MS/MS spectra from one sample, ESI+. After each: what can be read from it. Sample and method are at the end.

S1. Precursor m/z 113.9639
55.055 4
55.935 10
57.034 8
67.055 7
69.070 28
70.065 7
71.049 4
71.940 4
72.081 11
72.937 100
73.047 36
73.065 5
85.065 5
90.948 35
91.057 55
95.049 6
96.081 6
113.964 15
Likely iron adduct ion: FeC2H4NO+. RT = 60 s

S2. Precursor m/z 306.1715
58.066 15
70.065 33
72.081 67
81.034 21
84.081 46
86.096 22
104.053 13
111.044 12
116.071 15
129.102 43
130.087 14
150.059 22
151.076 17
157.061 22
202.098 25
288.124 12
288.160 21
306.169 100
Low-mass fragments fit 151.076 C9H11O2+, 130.087 C6H12NO2+, 116.071 C5H10NO2+, 111.044 C6H7O2+, 86.096 C5H12N+, 84.081 C5H10N+, 81.034 C5H5O+, 72.081 C4H10N+, 70.065 C4H8N+, 58.066 C3H8N+. RT = 58 s

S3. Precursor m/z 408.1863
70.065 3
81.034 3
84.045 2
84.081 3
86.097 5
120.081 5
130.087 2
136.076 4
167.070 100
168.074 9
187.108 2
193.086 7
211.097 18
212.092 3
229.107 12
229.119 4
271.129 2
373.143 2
[M+NH4]+ of C17H26O10; a weak lead is COc1cc(CC(O)CO)cc(OC)c1OC1OC(CO)C(O)C(O)C1O or something close to it. RT = 52 s.
Peak assignments: 167.070 = C9H11O3+; 193.086 = C11H13O3+; 211.097 = C11H15O4+ (C6H15NO6 lost); 229.107 = C11H17O5+ (C6H13NO5 lost)
Structure candidates for C17H26O10 [M+NH4]+, most likely first: COc1cc(CC(O)CO)cc(OC)c1OC1OC(CO)C(O)C(O)C1O 0.51; Todatriol glucoside, COc1cc(CC(O)COC2OC(CO)C(O)C(O)C2O)cc(O)c1OC 0.10; COc1cc(CC(O)COC2OC(CO)C(O)C(O)C2O)cc(OC)c1O 0.06; something else 0.33

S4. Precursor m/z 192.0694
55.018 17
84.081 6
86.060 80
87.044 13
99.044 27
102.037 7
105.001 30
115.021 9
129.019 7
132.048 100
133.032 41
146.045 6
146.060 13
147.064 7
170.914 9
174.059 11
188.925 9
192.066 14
Likely 3-(2-acetamidoethylsulfanyl)propanoic acid, CC(=O)NCCSCCC(=O)O (C7H13NO3S, [M+H]+). RT = 51 s.
Peak assignments: 55.018 = C3H3O+ (C4H11NO2S lost); 84.081 = C5H10N+ (C2H4O3S lost); 86.060 = C4H8NO+ from *CCNC(C)=O; 87.044 = C4H7O2+ (C3H7NOS lost); 99.044 = C5H7O2+ (C2H7NOS lost); 102.037 = C4H8NS+ (C3H6O3 lost); 105.001 = C3H5O2S+ (C4H9NO lost); 115.021 = C5H7OS+ (C2H7NO2 lost); 132.048 = C5H10NOS+ from *CSCCNC(C)=O; 133.032 = C5H9O2S+ from *CCSCCC(=O)O; 174.059 = C7H12NO2S+ (H2O lost)
Structure candidates for C7H13NO3S [M+H]+, most likely first: 3-(2-acetamidoethylsulfanyl)propanoic acid, CC(=O)NCCSCCC(=O)O 0.70; something else 0.30

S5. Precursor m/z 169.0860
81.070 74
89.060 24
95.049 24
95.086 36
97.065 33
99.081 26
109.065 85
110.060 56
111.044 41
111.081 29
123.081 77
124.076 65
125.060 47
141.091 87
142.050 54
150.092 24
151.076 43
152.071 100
C9H13O3+; most likely C9H12O3 as [M+H]+. No structure assigned. RT = 53 s.
Peak assignments: 81.070 = C6H9+ (C3H4O3 lost); 89.060 = C4H9O2+ (C5H4O lost); 95.049 = C6H7O+ (C3H6O2 lost); 95.086 = C7H11+ (C2H2O3 lost); 97.065 = C6H9O+ (C3H4O2 lost); 99.081 = C6H11O+ (C3H2O2 lost); 109.065 = C7H9O+ (C2H4O2 lost); 111.044 = C6H7O2+ (C3H6O lost); 111.081 = C7H11O+ (C2H2O2 lost); 123.081 = C8H11O+ (CH2O2 lost); 125.060 = C7H9O2+ (C2H4O lost); 141.091 = C8H13O2+ (CO lost); 151.076 = C9H11O2+ (H2O lost)

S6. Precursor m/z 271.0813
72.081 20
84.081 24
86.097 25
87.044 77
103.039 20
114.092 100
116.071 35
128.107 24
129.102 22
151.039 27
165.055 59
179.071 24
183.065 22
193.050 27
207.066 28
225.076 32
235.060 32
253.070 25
Neutral losses: H2O to 253.070, 2 H2O to 235.060, CH2O2 to 225.076, CH2O2 + H2O to 207.066. Low-mass fragments fit 116.071 C5H10NO2+, 103.039 C4H7O3+, 87.044 C4H7O2+, 84.081 C5H10N+. RT = 54 s

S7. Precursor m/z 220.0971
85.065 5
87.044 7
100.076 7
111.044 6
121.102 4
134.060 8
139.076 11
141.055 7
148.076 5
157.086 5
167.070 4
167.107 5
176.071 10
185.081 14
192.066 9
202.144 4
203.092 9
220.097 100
The ion is C12H14NO3+. This scan alone may not settle the call. RT = 62 s.
Peak assignments: 85.065 = C5H9O+ (C7H5NO2 lost); 87.044 = C4H7O2+ (C8H7NO lost); 100.076 = C5H10NO+ (C7H4O2 lost); 111.044 = C6H7O2+ (C6H7NO lost); 121.102 = C9H13+ (C3HNO3 lost); 134.060 = C8H8NO+ (C4H6O2 lost); 139.076 = C8H11O2+ (C4H3NO lost); 141.055 = C7H9O3+ (C5H5N lost); 148.076 = C9H10NO+ (C3H4O2 lost); 167.070 = C9H11O3+ (C3H3N lost); 176.071 = C10H10NO2+ (C2H4O lost); 192.066 = C10H10NO3+ (C2H4 lost); 220.097 = C12H14NO3+ precursor

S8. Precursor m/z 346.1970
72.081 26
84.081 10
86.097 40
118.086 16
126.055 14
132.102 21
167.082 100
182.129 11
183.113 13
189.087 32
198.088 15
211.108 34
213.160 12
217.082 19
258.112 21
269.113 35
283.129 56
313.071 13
C15H28N3O6+; most likely C15H27N3O6 as [M+H]+. No structure assigned. This scan alone may not settle the call. RT = 51 s.
Peak assignments: 72.081 = C4H10N+; 84.081 = C5H10N+; 86.097 = C5H12N+; 118.086 = C5H12NO2+; 126.055 = C6H8NO2+; 132.102 = C6H14NO2+; 167.082 = C8H11N2O2+ (C7H17NO4 lost); 182.129 = C9H16N3O+ (C6H12O5 lost); 183.113 = C9H15N2O2+ (C6H13NO4 lost); 189.087 = C7H13N2O4+ (C8H15NO2 lost); 198.088 = C8H12N3O3+ (C7H16O3 lost); 211.108 = C10H15N2O3+ (C5H13NO3 lost); 213.160 = C11H21N2O2+ (C4H7NO4 lost); 217.082 = C8H13N2O5+ (C7H15NO lost); 269.113 = C12H17N2O5+ (C3H11NO lost); 283.129 = C13H19N2O5+ (C2H9NO lost)

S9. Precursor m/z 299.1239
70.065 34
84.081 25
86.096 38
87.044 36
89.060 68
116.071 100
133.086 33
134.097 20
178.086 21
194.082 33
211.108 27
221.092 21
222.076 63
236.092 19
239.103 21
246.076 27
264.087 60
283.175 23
C13H19N2O6+; most likely C13H15NO6 as [M+NH4]+. No structure assigned. RT = 57 s.
Peak assignments: 70.065 = C4H8N+; 84.081 = C5H10N+; 86.096 = C5H12N+; 87.044 = C4H7O2+; 89.060 = C4H9O2+; 116.071 = C5H10NO2+ (C8H9NO4 lost); 133.086 = C6H13O3+ (C7H6N2O3 lost); 134.097 = C9H12N+ (C4H7NO6 lost); 178.086 = C10H12NO2+ (C3H7NO4 lost); 194.082 = C10H12NO3+ (C3H7NO3 lost); 211.108 = C10H15N2O3+ (C3H4O3 lost); 221.092 = C11H13N2O3+ (C2H6O3 lost); 222.076 = C11H12NO4+ (C2H7NO2 lost); 236.092 = C12H14NO4+ (CH5NO2 lost); 239.103 = C11H15N2O4+ (C2H4O2 lost); 246.076 = C13H12NO4+ (2 H2O + NH3 lost); 264.087 = C13H14NO5+ (H2O + NH3 lost)

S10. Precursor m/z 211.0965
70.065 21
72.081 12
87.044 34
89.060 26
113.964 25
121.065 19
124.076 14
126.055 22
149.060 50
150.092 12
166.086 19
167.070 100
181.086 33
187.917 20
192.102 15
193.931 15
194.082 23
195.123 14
Neutral losses: CH2O to 181.086. Low-mass fragments fit 167.070 C9H11O3+, 150.092 C9H12NO+, 121.065 C8H9O+, 89.060 C4H9O2+, 87.044 C4H7O2+, 72.081 C4H10N+, 70.065 C4H8N+. RT = 52 s

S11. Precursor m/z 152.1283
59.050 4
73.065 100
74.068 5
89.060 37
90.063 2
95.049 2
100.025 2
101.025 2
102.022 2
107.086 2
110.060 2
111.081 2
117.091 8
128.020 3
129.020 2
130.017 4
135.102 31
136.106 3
Likely 2-(2-Ethoxyethoxy)ethanol, CCOCCOCCO (C6H14O3, [M+NH4]+). RT = 50 s.
Peak assignments: 59.050 = C3H7O+ (C3H11NO2 lost); 73.065 = C4H9O+ from *CCOCC; 89.060 = C4H9O2+ (C2H9NO lost); 117.091 = C6H13O2+ (H2O + NH3 lost); 135.102 = C6H15O3+ (NH3 lost)
Structure candidates for C6H14O3 [M+NH4]+, most likely first: 2-(2-Ethoxyethoxy)ethanol, CCOCCOCCO 0.80; something else 0.20

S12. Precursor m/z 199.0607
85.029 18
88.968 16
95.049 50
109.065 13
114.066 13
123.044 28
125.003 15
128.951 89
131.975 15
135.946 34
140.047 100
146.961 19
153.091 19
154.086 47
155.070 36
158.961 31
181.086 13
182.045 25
C9H11O5+; most likely C9H10O5 as [M+H]+. No structure assigned. Some main peaks are unassigned, so the spectrum may be mixed. RT = 62 s

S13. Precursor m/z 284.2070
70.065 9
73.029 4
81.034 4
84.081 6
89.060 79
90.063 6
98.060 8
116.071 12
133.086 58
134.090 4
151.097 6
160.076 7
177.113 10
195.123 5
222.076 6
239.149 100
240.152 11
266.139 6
Tentatively 3,6,9,12,15-Pentaoxaheptadecan-1-ol, CCOCCOCCOCCOCCOCCO (C12H26O6, [M+NH4]+). RT = 55 s.
Peak assignments: 89.060 = C4H9O2+ (C8H21NO4 lost); 133.086 = C6H13O3+ (C6H17NO3 lost); 151.097 = C6H15O4+ (C6H15NO2 lost); 195.123 = C8H19O5+ (C4H11NO lost); 239.149 = C10H23O6+ (C2H7N lost)
Structure candidates for C12H26O6 [M+NH4]+, most likely first: 3,6,9,12,15-Pentaoxaheptadecan-1-ol, CCOCCOCCOCCOCCOCCO 0.52; something else 0.48

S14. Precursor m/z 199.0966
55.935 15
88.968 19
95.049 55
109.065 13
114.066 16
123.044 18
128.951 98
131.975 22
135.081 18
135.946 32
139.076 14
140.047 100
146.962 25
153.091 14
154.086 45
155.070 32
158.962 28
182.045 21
C10H15O4+; most likely C10H14O4 as [M+H]+. No structure assigned. RT = 61 s

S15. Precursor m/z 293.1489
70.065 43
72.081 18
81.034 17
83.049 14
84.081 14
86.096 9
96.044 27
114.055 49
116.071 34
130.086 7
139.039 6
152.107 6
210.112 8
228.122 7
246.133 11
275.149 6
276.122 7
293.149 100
Ranked ion formulas (unconfirmed): C15H21N2O4+ (78% of fragment height). Top candidate: [M+H]+ of C15H20N2O4. Assuming C15H21N2O4+: fragments: 210.112 C11H16NO3+, 152.107 C9H14NO+, 139.039 C7H7O3+, 130.086 C6H12NO2+, 116.071 C5H10NO2+, 114.055 C5H8NO2+, 96.044 C5H6NO+, 86.096 C5H12N+, 84.081 C5H10N+, 83.049 C5H7O+, 81.034 C5H5O+, 72.081 C4H10N+, 70.065 C4H8N+. Neutral losses: NH3 to 276.122. RT = 52 s

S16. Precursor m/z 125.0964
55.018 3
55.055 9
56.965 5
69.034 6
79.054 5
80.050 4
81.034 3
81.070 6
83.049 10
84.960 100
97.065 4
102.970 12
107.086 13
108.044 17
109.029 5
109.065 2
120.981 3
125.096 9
C8H13O+; most likely C8H12O as [M+H]+. No structure assigned. Some main peaks are unassigned, so the spectrum may be mixed. RT = 52 s

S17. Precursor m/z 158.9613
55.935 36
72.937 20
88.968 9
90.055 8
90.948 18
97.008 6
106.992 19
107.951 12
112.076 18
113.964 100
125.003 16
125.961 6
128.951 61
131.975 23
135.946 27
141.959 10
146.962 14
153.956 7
Likely inorganic or metal-containing ion. RT = 55 s

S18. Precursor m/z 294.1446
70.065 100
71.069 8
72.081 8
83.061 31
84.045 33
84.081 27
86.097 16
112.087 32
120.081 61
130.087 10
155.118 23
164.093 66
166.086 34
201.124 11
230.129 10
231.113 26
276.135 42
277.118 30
[M+H]+ of C14H19N3O4; a weak lead is Gln-Phe, NC(=O)CCC(N)C(=O)NC(Cc1ccccc1)C(=O)O or something close to it. RT = 62 s.
Peak assignments: 70.065 = C4H8N+; 72.081 = C4H10N+; 83.061 = C4H7N2+; 84.045 = C4H6NO+; 84.081 = C5H10N+; 86.097 = C5H12N+; 112.087 = C5H10N3+ (C9H10O4 lost); 120.081 = C8H10N+ (C6H10N2O4 lost); 130.087 = C6H12NO2+ (C8H8N2O2 lost); 155.118 = C8H15N2O+ (C6H5NO3 lost); 166.086 = C9H12NO2+ (C5H8N2O2 lost); 201.124 = C9H17N2O3+ (C5H3NO lost); 230.129 = C13H16N3O+ (CH2O2 + H2O lost); 231.113 = C13H15N2O2+ (CH5NO2 lost); 276.135 = C14H18N3O3+ (H2O lost); 277.118 = C14H17N2O4+ (NH3 lost)
Structure candidates for C14H19N3O4 [M+H]+, most likely first: Gln-Phe, NC(=O)CCC(N)C(=O)NC(Cc1ccccc1)C(=O)O 0.67; something else 0.33

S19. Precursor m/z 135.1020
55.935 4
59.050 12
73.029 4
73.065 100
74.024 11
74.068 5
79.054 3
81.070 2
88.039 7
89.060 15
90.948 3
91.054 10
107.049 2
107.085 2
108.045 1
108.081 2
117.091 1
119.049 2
Likely 2-(2-Ethoxyethoxy)ethanol, CCOCCOCCO (C6H14O3, [M+H]+). This scan alone may not settle the call. RT = 57 s.
Peak assignments: 59.050 = C3H7O+ (C3H8O2 lost); 73.065 = C4H9O+ from *CCOCC; 89.060 = C4H9O2+ (C2H6O lost)
Structure candidates for C6H14O3 [M+H]+, most likely first: 2-(2-Ethoxyethoxy)ethanol, CCOCCOCCO 0.76; something else 0.24

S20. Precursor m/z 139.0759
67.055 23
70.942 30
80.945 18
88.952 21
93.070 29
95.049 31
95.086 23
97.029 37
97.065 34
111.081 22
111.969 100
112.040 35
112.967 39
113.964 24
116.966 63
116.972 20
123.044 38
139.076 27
Ion formula probably C8H11O2+. This scan alone may not settle the call. Some main peaks are unassigned, so the spectrum may be mixed. RT = 56 s

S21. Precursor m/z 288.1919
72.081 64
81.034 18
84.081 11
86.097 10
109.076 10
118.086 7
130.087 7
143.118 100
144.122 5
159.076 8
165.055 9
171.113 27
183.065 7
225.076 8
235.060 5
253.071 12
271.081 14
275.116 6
[M+H]+ of C13H25N3O4; a weak lead is Ala-Val-Val, CC(N)C(=O)NC(C(=O)NC(C(=O)O)C(C)C)C(C)C or something close to it. RT = 57 s.
Peak assignments: 72.081 = C4H10N+; 81.034 = C5H5O+; 84.081 = C5H10N+; 86.097 = C5H12N+; 109.076 = C6H9N2+ (C7H17NO4 lost); 118.086 = C5H12NO2+ (C8H14N2O2 lost); 130.087 = C6H12NO2+ (C7H14N2O2 lost); 143.118 = C7H15N2O+ (C6H11NO3 lost); 159.076 = C6H11N2O3+ (C7H15NO lost); 171.113 = C8H15N2O2+ (C5H11NO2 lost)
Structure candidates for C13H25N3O4 [M+H]+, most likely first: Ala-Val-Val, CC(N)C(=O)NC(C(=O)NC(C(=O)O)C(C)C)C(C)C 0.59; something else 0.41

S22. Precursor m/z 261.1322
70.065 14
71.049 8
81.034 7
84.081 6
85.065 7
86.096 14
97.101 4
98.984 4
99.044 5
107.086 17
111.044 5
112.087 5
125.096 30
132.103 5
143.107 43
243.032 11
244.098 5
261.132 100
Low-mass fragments fit 143.107 C8H15O2+, 132.103 C6H14NO2+, 125.096 C8H13O+, 112.087 C5H10N3+, 111.044 C6H7O2+, 107.086 C8H11+, 99.044 C5H7O2+, 97.101 C7H13+, 86.096 C5H12N+, 85.065 C5H9O+, 84.081 C5H10N+, 81.034 C5H5O+, 71.049 C4H7O+, 70.065 C4H8N+. RT = 57 s

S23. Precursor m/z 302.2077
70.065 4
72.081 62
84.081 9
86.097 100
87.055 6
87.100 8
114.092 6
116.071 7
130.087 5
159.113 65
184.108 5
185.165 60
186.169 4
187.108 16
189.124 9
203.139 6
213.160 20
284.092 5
[M+H]+ of C14H27N3O4; a weak lead is Val-Ala-Ile, CCC(C)C(NC(=O)C(C)NC(=O)C(N)C(C)C)C(=O)O or something close to it. Class: Polypeptides. RT = 49 s.
Peak assignments: 70.065 = C4H8N+; 72.081 = C4H10N+; 84.081 = C5H10N+; 86.097 = C5H12N+; 87.055 = C3H7N2O+; 114.092 = C6H12NO+ (C8H16N2O3 lost); 116.071 = C5H10NO2+ (C9H18N2O2 lost); 130.087 = C6H12NO2+ (C8H16N2O2 lost); 159.113 = C7H15N2O2+ (C7H13NO2 lost); 184.108 = C8H14N3O2+ (C6H14O2 lost); 185.165 = C10H21N2O+ (C4H7NO3 lost); 187.108 = C8H15N2O3+ (C6H13NO lost); 189.124 = C8H17N2O3+ (C6H11NO lost); 203.139 = C9H19N2O3+ (C5H9NO lost); 213.160 = C11H21N2O2+ (C3H7NO2 lost)

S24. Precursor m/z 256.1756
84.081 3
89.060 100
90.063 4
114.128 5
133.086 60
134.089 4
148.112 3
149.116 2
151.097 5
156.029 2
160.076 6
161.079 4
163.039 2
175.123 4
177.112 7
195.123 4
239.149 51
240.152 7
Likely pentaethylene glycol, OCCOCCOCCOCCOCCO (C10H22O6, [M+NH4]+). RT = 54 s.
Peak assignments: 89.060 = C4H9O2+ from *CCOCCO; 133.086 = C6H13O3+ from *CCOCCOCCO; 151.097 = C6H15O4+ from *OCCOCCOCCO; 177.112 = C8H17O4+ from *CCOCCOCCOCCO; 239.149 = C10H23O6+ (NH3 lost)
Structure candidates for C10H22O6 [M+NH4]+, most likely first: pentaethylene glycol, OCCOCCOCCOCCOCCO 0.89; something else 0.11

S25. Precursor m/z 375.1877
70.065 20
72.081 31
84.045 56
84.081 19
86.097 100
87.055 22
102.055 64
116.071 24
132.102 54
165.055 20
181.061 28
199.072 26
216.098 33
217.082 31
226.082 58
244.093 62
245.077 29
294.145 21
[M+H]+ of C15H26N4O7; a weak lead is Asn-Glu-Ile, CCC(C)C(NC(=O)C(CCC(=O)O)NC(=O)C(N)CC(N)=O)C(=O)O or something close to it. RT = 59 s.
Peak assignments: 70.065 = C4H8N+; 72.081 = C4H10N+; 84.045 = C4H6NO+; 84.081 = C5H10N+; 86.097 = C5H12N+; 87.055 = C3H7N2O+; 102.055 = C4H8NO2+; 116.071 = C5H10NO2+; 132.102 = C6H14NO2+; 165.055 = C9H9O3+; 181.061 = C8H9N2O3+ (C7H18N2O4 lost); 199.072 = C8H11N2O4+ (C7H16N2O3 lost); 216.098 = C8H14N3O4+ (C7H13NO3 lost); 217.082 = C8H13N2O5+ (C7H14N2O2 lost); 226.082 = C9H12N3O4+ (C6H15NO3 lost); 244.093 = C9H14N3O5+ (C6H13NO2 lost); 245.077 = C9H13N2O6+ (C6H14N2O lost); 294.145 = C14H20N3O4+ (CH7NO3 lost)
Structure candidates for C15H26N4O7 [M+H]+, most likely first: Asn-Glu-Ile, CCC(C)C(NC(=O)C(CCC(=O)O)NC(=O)C(N)CC(N)=O)C(=O)O 0.34; Asn-Glu-Leu, CC(C)CC(NC(=O)C(CCC(=O)O)NC(=O)C(N)CC(N)=O)C(=O)O 0.03; something else 0.63

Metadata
Source: Homo sapiens
Acquired on: Q Exactive
Study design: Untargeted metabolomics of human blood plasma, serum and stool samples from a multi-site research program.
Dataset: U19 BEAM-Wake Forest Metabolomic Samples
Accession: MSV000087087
